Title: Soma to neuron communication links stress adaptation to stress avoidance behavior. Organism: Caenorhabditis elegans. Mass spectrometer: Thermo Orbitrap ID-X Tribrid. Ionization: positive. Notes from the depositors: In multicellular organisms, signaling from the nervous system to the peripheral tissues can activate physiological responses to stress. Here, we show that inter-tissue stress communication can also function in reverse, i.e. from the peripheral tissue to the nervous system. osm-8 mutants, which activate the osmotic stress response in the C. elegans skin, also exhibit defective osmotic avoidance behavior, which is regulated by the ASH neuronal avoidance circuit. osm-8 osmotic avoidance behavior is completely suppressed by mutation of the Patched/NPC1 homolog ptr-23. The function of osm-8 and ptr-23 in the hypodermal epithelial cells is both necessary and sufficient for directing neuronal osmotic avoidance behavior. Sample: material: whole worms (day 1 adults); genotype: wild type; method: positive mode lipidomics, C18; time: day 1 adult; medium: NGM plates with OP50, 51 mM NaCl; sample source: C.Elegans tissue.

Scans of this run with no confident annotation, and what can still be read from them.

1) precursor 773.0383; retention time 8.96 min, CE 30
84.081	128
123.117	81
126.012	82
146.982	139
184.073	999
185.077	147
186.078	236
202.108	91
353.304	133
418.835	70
Small ions: 123.117 C9H15+, 84.081 C5H10N+. The spectrum may be mixed.

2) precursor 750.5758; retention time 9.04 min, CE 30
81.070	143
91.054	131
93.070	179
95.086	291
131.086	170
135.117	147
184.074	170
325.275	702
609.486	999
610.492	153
Small ions: 135.117 C10H15+, 131.086 C10H11+, 95.086 C7H11+, 93.070 C7H9+, 91.054 C7H7+, 81.070 C6H9+. The spectrum may be mixed.

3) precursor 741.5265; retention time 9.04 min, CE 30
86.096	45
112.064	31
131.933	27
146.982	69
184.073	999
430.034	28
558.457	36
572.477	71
Best ion formula, uncertain: C41H75NO8P+.

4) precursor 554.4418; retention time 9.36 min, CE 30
78.088	41
123.117	223	C9H15+
281.851	45
283.263	169	C18H35O2+
340.321	999	C21H42NO2+
341.327	63
366.344	52
381.927	40
548.584	44
554.441	335	precursor
Ion formula C32H60NO6+; adduct and structure open. Likely class: Fatty Acyls. A better scan would help confirm this. Confidence 0.94.

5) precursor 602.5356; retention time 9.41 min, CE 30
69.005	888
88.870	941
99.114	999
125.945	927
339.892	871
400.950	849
Reads as inorganic or metal-containing ion. Confidence 0.65.

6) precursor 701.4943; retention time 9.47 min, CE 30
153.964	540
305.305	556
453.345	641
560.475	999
Best ion formula, uncertain: C38H71NO8P+. The selected precursor is its M+1 isotope peak.

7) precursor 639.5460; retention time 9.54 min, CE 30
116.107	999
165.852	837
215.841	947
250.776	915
Reads as inorganic or metal-containing ion. Confidence 0.65.

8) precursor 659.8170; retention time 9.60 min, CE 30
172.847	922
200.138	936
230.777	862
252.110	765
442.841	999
Reads as inorganic or metal-containing ion. Confidence 0.65.

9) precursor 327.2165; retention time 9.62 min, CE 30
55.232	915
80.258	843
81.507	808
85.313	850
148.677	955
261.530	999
Best ion formula, uncertain: C18H31O5+. Another ion of the same compound would help confirm this. Much of the strong signal is not assigned to this ion. The spectrum may be mixed.

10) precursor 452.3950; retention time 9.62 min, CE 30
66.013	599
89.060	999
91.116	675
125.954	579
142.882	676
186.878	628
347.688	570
Best ion formula, uncertain: C24H54NO6+. A better scan would help confirm this. Much of the strong signal is not assigned to this ion.

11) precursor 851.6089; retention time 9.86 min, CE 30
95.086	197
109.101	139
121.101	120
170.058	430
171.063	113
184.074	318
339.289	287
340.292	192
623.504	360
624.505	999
Small ions: 121.101 C9H13+, 109.101 C8H13+.

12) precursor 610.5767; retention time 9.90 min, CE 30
137.019	112
255.233	192
283.262	999	C18H35O2+
311.294	164	C20H39O2+
375.119	110
522.561	110	C35H72NO+
610.578	228	precursor
Best ion formula, uncertain: C38H76NO4+. Confidence 0.82.
Candidates for C38H76NO4 [M]+, with the chance of each: bis(2-hexadecanoyloxyethyl)-dimethylazanium, CCCCCCCCCCCCCCCC(=O)OCC[N+](C)(C)CCOC(=O)CCCCCCCCCCCCCCC 0.36 | none of these 0.64

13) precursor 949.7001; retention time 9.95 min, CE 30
184.073	999	C5H15NO4P+
223.213	83
623.658	85
832.596	81
869.760	77
Ion C54H98N2O9P+, likely [M+NH4]+ of C54H94NO9P; structure open. Confidence 0.72.

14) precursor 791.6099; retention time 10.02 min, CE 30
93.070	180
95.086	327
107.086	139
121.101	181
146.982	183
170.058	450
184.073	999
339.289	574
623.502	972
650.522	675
Small ions: 121.101 C9H13+, 107.086 C8H11+, 95.086 C7H11+, 93.070 C7H9+. The spectrum may be mixed.

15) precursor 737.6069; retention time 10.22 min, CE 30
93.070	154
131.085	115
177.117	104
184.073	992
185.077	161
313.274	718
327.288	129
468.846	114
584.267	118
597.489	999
Best ion formula, uncertain: C40H84N2O7P+. The selected precursor is its M+2 isotope peak.

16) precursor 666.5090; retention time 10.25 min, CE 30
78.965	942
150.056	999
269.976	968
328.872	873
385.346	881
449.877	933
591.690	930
Reads as inorganic or metal-containing ion. Confidence 0.65.

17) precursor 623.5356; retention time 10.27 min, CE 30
67.054	319	C5H7+
81.070	389	C6H9+
93.070	352	C7H9+
95.085	595	C7H11+
97.101	345	C7H13+
109.101	304	C8H13+
115.086	424	C5H11N2O+
121.101	313	C9H13+
131.085	327	C10H11+
339.289	999	C21H39O3+
Best ion formula, uncertain: C37H71N2O5+. Confidence 0.56.

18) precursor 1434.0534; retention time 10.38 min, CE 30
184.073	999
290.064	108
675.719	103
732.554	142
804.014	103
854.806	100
A weak lead: PC 30:0, C38H76NO8P, [2M+Na]+. Another ion of the same compound would help confirm this. Confidence 0.52.

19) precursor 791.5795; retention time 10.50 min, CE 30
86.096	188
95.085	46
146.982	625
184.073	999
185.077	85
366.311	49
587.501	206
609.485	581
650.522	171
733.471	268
Probably PC O-38:7, C46H80NO7P, as [M+H]+. The selected precursor is its M+1 isotope peak. Confidence 0.82. The spectrum may be mixed.

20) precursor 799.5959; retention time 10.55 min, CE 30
86.096	80	C5H12N+
125.000	62	C2H6O4P+
132.945	37
184.073	999	C5H15NO4P+
185.076	265
186.078	203
490.334	58
502.335	67
651.772	39
A weak lead: PC 34:2, C42H80NO8P, [M+CH3CN+H]+. Another ion of the same compound would help confirm this. Confidence 0.57.

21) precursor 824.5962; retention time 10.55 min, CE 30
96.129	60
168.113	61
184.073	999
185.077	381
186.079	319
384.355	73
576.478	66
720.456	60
Probably PC 38:6, C46H80NO8P, as [M+NH4]+. The selected precursor is its M+1 isotope peak. Confidence 0.73.

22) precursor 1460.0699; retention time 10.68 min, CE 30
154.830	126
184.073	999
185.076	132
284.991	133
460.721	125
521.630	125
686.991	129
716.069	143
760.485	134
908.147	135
Best ion formula, uncertain: C80H153N2O16P2+. Another ion of the same compound would help confirm this. Much of the strong signal is not assigned to this ion.

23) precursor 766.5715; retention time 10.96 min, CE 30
81.070	113	C6H9+
93.070	75	C7H9+
95.086	96	C7H11+
107.086	60	C8H11+
109.101	87	C8H13+
121.101	73	C9H13+
184.073	299	C5H15NO4P+
263.237	41	C18H31O+
625.519	999	C41H69O4+
626.520	124
Best ion formula, uncertain: C44H81NO7P+. A better scan would help confirm this. Confidence 0.71. The spectrum may be mixed.

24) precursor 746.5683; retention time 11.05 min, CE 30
81.316	21
86.096	28
122.492	22
154.314	21
184.073	999	C5H15NO4P+
480.331	26
Ion C41H81NO8P+, likely [M+H]+ of C41H80NO8P; structure open. Likely class: Glycerophospholipids. Confidence 0.86.

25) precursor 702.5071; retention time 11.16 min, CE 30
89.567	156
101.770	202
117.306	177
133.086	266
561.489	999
Ion C38H73NO8P+, likely [M+H]+ of C38H72NO8P; structure open. Likely class: Glycerophospholipids. Confidence 0.99.

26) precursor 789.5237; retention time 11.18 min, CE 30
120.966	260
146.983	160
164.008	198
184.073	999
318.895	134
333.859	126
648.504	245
Best ion formula, uncertain: C43H76NNaO8P+. Likely class: Glycerophospholipids. The selected precursor is its M+1 isotope peak. Confidence 0.82.

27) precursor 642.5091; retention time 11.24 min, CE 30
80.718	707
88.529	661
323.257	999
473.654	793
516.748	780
Best ion formula, uncertain: C40H68NO5+.

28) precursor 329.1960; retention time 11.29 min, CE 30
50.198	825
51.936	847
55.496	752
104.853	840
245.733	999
Best ion formula, uncertain: C17H29O6+. Another ion of the same compound would help confirm this. Much of the strong signal is not assigned to this ion.

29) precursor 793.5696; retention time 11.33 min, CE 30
125.987	141
137.591	148
184.073	999	C5H15NO4P+
395.843	173
Ion C41H82N2O10P+, likely [M+NH4]+ of C41H78NO10P; structure open. Confidence 0.72.

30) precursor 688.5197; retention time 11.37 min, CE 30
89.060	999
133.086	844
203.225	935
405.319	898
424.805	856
Best ion formula, uncertain: C34H74NO12+. Much of the strong signal is not assigned to this ion.
